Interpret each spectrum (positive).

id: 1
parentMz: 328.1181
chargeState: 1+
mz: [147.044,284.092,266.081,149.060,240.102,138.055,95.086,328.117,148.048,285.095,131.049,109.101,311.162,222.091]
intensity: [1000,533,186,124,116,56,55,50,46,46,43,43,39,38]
assignment: ["C9H7O2+","C16H14NO4+ (loss of C2H4O)","C16H12NO3+ (loss of C2H6O2)","C9H9O2+","C15H14NO2+ (loss of C3H4O3)","C7H8NO2+","C7H11+","C18H18NO5+ (precursor)",null,null,"C9H7O+","C8H13+",null,null]
ID: Ion formula probably C18H18NO5+. tR 4.7 min.
Ranked candidates for C18H17NO5 [M+H]+: 22% N-Coumaroyltyrosine, O=C(C=Cc1ccc(O)cc1)NC(Cc1ccc(O)cc1)C(=O)O; 78% something else

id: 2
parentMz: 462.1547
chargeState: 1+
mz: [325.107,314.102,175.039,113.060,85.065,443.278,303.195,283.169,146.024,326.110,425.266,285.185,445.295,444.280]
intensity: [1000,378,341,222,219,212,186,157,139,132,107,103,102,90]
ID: By mass alone: 113.060 C6H9O2+, 85.065 C5H9O+. No formula scored well. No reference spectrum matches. tR 5.2 min.

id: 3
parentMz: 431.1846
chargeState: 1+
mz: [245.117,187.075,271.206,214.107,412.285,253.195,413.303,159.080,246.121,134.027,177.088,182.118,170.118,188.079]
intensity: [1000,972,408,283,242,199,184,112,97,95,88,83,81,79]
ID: By mass alone: 170.118 C9H16NO2+. No formula scored well. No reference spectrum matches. tR 4.9 min.

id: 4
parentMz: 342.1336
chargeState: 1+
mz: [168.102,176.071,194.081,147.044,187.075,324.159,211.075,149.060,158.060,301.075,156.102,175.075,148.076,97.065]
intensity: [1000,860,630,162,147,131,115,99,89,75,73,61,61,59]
assignment: ["C9H14NO2+","C10H10NO2+","C10H12NO3+","C9H7O2+","C12H11O2+",null,"C14H11O2+","C9H9O2+","C10H8NO+",null,"C8H14NO2+","C11H11O2+","C9H10NO+","C6H9O+"]
ID: Likely formula C19H19NO5 ([M+H]+, ion C19H20NO5+). tR 5.1 min.

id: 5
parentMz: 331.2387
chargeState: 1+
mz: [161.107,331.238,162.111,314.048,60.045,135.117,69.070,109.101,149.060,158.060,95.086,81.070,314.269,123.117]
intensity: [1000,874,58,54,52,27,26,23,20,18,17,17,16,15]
assignment: ["C10H13N2+","C20H31N2O2+ (precursor)",null,null,"C2H6NO+",null,null,null,null,null,null,null,null,null]
ID: Ion formula probably C20H31N2O2+. tR 4.7 min.

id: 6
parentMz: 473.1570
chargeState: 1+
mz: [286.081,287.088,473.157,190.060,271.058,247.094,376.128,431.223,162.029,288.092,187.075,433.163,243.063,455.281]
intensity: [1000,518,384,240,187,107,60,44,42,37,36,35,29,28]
assignment: ["C14H15NaO5+•","C14H16NaO5+","C26H26NaO7+ (precursor)","C9H11NaO3+•","C13H12NaO5+","C12H16NaO4+",null,null,null,null,null,null,null,null]
ID: Ion formula probably C26H26NaO7+. Another ion of the same compound would help confirm this. tR 5.0 min.

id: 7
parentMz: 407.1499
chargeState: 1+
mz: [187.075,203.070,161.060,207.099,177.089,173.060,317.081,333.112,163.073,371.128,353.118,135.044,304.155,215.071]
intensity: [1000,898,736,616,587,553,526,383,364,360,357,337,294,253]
assignment: ["C12H11O2+","C12H11O3+","C10H9O2+",null,null,"C11H9O2+","C20H13O4+ (loss of C4H10O2)","C21H17O4+ (loss of C3H6O2)",null,"C24H19O4+ (loss of 2 H2O)","C24H17O3+ (loss of 3 H2O)","C8H7O2+",null,"C13H11O3+"]
ID: Ion formula probably C24H23O6+. This scan alone may not settle the call. tR 4.1 min.

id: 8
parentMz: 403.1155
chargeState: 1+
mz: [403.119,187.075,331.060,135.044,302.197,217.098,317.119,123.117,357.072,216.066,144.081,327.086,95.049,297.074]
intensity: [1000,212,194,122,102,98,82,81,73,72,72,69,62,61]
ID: By mass alone: 144.081 C10H10N+, 123.117 C9H15+, 95.049 C6H7O+. No formula scored well. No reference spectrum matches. tR 4.0 min.

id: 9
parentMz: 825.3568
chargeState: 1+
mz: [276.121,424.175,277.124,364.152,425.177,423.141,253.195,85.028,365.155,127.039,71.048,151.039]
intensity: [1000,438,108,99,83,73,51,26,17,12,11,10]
assignment: ["C13H19NNaO4+",null,null,"C20H23NNaO4+",null,null,"C19H25+",null,null,null,null,null]
ID: Ion formula probably C44H54N2NaO12+. Another ion of the same compound would help confirm this. tR 4.8 min.

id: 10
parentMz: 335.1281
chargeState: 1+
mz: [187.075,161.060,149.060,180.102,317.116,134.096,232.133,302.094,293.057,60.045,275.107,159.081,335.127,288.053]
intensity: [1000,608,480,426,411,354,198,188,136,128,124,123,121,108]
assignment: ["C12H11O2+","C10H9O2+","C9H9O2+",null,"C21H17O3+ (loss of H2O)",null,null,"C20H14O3+•",null,null,"C19H15O2+ (loss of C2H4O2)","C11H11O+","C21H19O4+ (precursor)",null]
ID: Ion formula probably C21H19O4+. tR 4.5 min.

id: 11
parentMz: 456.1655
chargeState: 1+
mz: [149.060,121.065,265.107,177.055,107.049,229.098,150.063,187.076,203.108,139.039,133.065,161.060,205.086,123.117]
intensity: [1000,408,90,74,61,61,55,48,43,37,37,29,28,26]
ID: By mass alone: 121.065 C8H9O+, 107.049 C7H7O+. No formula scored well. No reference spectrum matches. tR 4.5 min.

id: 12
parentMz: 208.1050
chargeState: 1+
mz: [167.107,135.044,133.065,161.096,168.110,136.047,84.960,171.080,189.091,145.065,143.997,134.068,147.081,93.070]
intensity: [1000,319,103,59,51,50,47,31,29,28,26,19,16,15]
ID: Ion formula probably C12H15O3+. What was isolated is the M+1 isotope of that ion. tR 5.0 min.

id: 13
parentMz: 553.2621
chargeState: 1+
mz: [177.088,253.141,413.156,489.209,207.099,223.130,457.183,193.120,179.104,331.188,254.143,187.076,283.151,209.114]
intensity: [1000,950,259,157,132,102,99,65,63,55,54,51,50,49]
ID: No formula scored well. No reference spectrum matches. tR 4.9 min.

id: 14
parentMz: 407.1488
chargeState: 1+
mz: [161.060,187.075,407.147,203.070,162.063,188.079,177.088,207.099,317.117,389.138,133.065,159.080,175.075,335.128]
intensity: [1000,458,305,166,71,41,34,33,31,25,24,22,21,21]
assignment: ["C10H9O2+","C12H11O2+","C24H23O6+ (precursor)","C12H11O3+",null,null,null,null,null,null,null,null,null,null]
ID: Ion formula probably C24H23O6+. tR 4.6 min.

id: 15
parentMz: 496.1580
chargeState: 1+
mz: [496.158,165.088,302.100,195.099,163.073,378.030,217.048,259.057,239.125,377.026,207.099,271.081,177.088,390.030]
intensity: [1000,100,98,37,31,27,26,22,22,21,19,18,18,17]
assignment: ["C24H27NNaO9+ (precursor)","C8H14NaO2+","C14H17NNaO5+","C9H16NaO3+","C8H12NaO2+",null,"C10H10NaO4+","C12H12NaO5+","C11H20NaO4+",null,"C10H16NaO3+","C12H15O7+","C9H14NaO2+",null]
ID: Ion formula probably C24H27NNaO9+. tR 3.9 min.

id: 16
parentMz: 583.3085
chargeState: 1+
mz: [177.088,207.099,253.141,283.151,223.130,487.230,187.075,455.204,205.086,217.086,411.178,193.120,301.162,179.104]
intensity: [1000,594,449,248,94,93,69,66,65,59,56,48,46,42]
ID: No formula scored well. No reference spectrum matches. tR 4.7 min.

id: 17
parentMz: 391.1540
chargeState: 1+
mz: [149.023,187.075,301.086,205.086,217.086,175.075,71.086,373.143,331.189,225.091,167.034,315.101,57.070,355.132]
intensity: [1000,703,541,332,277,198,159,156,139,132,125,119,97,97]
assignment: ["C8H5O3+","C12H11O2+","C20H13O3+ (loss of C4H10O2)","C12H13O3+","C13H13O3+","C11H11O2+","C5H11+","C24H21O4+ (loss of H2O)",null,"C15H13O2+","C8H7O4+","C21H15O3+ (loss of C3H8O2)","C4H9+","C24H19O3+ (loss of 2 H2O)"]
ID: Likely formula C24H22O5 ([M+H]+, ion C24H23O5+). tR 5.0 min.

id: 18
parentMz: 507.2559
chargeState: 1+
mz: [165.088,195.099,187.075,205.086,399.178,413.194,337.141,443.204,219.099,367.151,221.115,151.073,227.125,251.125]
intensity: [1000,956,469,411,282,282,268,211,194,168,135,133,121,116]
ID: No formula scored well. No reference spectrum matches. tR 4.8 min.

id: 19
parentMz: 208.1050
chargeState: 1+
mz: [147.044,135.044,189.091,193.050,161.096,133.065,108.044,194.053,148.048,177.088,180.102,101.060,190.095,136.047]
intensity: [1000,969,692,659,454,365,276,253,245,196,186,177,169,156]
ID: By mass alone: 101.060 C5H9O2+. No formula scored well. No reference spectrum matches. tR 3.9 min.

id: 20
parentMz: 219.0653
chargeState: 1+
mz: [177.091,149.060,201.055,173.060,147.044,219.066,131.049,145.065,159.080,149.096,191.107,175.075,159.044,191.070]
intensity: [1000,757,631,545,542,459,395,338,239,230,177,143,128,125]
assignment: [null,"C9H9O2+ (loss of C3H2O2)","C12H9O3+ (loss of H2O)","C11H9O2+ (loss of CH2O2)","C9H7O2+ (loss of C3H4O2)","C12H11O4+ (precursor)","C9H7O+ (loss of C3H4O3)","C10H9O+ (loss of C2H2O3)",null,null,null,"C11H11O2+ (loss of CO2)","C10H7O2+ (loss of C2H4O2)","C11H11O3+ (loss of CO)"]
ID: Ion formula C12H11O4+; adduct and structure open. tR 4.2 min.

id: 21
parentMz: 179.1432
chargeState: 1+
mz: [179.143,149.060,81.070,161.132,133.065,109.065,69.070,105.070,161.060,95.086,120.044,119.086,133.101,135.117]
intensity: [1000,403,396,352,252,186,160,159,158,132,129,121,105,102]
assignment: ["C12H19O+ (precursor)",null,"C6H9+ (loss of C6H10O)","C12H17+ (loss of H2O)",null,"C7H9O+ (loss of C5H10)","C5H9+","C8H9+ (loss of C4H10O)",null,"C7H11+ (loss of C5H8O)",null,"C9H11+ (loss of C3H8O)","C10H13+ (loss of C2H6O)","C10H15+ (loss of C2H4O)"]
ID: Ion formula C12H19O+; adduct and structure open. May be an in-source fragment. tR 3.9 min.

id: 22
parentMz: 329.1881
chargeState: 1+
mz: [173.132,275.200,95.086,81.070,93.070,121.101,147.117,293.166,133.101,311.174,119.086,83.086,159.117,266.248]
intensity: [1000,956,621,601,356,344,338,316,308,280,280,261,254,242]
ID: Neutral losses: 2 H2O to 293.166. By mass alone: 173.132 C13H17+, 159.117 C12H15+, 147.117 C11H15+, 133.101 C10H13+, 121.101 C9H13+, 119.086 C9H11+, 95.086 C7H11+, 93.070 C7H9+, 83.086 C6H11+, 81.070 C6H9+. No formula scored well. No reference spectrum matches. tR 5.0 min.

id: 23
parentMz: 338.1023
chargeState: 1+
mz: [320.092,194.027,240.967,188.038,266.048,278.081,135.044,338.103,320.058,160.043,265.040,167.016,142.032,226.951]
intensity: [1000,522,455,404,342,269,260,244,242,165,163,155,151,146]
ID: Ion formula probably C19H16NO5+. Much of the strong signal is not assigned to this ion. tR 3.9 min.

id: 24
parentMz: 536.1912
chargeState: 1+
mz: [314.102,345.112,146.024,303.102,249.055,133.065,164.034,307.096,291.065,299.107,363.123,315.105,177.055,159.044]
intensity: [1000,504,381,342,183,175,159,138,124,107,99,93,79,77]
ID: Candidate ion formulas, none certain: C29H30NO9+ (93% of fragment height). If C29H30NO9+: fragment formulas: 363.123 C22H19O5+, 345.112 C22H17O4+, 314.102 C17H16NO5+, 307.096 C19H15O4+, 303.102 C20H15O3+, 299.107 C21H15O2+, 291.065 C18H11O4+, 249.055 C16H9O3+, 177.055 C10H9O3+, 164.034 C8H6NO3+, 159.044 C10H7O2+, 133.065 C9H9O+. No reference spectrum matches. tR 4.4 min.

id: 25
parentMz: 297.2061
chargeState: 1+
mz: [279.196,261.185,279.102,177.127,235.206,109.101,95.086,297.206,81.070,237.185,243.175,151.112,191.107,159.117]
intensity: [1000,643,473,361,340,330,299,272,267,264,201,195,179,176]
assignment: ["C17H27O3+ (loss of H2O)","C17H25O2+ (loss of 2 H2O)",null,"C12H17O+","C16H27O+ (loss of CH2O3)","C8H13+","C7H11+","C17H29O4+ (precursor)","C6H9+","C15H25O2+ (loss of C2H4O2)","C17H23O+ (loss of 3 H2O)","C10H15O+",null,"C12H15+"]
ID: Ion formula probably C17H29O4+. tR 4.5 min.

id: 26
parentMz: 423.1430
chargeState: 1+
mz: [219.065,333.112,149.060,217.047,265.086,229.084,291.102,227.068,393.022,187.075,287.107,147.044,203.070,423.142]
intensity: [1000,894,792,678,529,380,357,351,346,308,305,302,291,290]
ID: Likely metal adduct ion. tR 3.9 min.

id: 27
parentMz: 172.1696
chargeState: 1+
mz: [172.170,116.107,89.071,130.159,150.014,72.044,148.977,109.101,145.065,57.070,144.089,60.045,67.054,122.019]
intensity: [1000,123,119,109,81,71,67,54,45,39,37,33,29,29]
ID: Likely formula C10H21NO ([M+H]+, ion C10H22NO+). tR 5.0 min.

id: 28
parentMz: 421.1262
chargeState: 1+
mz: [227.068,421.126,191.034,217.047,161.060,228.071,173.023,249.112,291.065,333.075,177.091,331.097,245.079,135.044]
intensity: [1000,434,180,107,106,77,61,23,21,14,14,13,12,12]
assignment: ["C12H12NaO3+","C22H22NaO7+ (precursor)","C10H7O4+","C10H10NaO4+","C10H9O2+",null,null,null,null,null,null,null,null,null]
ID: Ion formula probably C22H22NaO7+. tR 4.0 min.

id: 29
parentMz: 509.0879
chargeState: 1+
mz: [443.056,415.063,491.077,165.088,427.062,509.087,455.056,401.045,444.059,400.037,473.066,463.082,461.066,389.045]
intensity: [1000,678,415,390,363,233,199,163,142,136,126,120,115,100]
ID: Likely iron adduct ion: FeC17H29N2O10S+. tR 4.3 min.

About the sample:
Source: Alternaria
Mass spectrometer: Q Exactive
Preparation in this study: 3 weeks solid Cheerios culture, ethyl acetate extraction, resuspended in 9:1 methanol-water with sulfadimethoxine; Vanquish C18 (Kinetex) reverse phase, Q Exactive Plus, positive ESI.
Time: 3 weeks
Method: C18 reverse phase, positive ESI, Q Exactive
Material: fungal culture extract
Extract: ethyl acetate
Project: Chemical and Genetic Fungal Diversity
